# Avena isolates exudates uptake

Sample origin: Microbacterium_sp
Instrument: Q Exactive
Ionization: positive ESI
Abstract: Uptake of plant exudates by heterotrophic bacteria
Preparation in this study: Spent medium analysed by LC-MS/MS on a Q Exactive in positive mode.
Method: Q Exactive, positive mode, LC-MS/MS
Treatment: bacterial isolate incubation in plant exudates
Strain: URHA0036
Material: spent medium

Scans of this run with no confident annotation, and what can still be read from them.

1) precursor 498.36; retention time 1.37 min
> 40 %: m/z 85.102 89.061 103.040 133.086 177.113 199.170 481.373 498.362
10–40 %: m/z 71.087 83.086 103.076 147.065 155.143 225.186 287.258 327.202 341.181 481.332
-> By mass alone: 133.086 C6H13O3+, 103.076 C5H11O2+, 103.040 C4H7O3+, 89.061 C4H9O2+, 85.102 C6H13+, 83.086 C6H11+, 71.087 C5H11+. No confident formula. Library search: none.

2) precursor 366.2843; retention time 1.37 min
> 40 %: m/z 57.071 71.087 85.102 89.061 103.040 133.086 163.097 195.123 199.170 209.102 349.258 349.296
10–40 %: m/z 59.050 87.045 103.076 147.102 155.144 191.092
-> By mass alone: 155.144 C10H19O+, 133.086 C6H13O3+, 103.076 C5H11O2+, 103.040 C4H7O3+, 89.061 C4H9O2+, 87.045 C4H7O2+, 85.102 C6H13+, 71.087 C5H11+. No confident formula. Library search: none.

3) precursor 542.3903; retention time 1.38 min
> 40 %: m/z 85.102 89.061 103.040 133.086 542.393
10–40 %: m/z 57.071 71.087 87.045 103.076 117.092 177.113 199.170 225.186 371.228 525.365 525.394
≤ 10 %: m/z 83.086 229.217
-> By mass alone: 133.086 C6H13O3+, 117.092 C6H13O2+, 103.076 C5H11O2+, 103.040 C4H7O3+, 89.061 C4H9O2+, 87.045 C4H7O2+, 85.102 C6H13+, 83.086 C6H11+, 71.087 C5H11+. No confident formula. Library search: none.
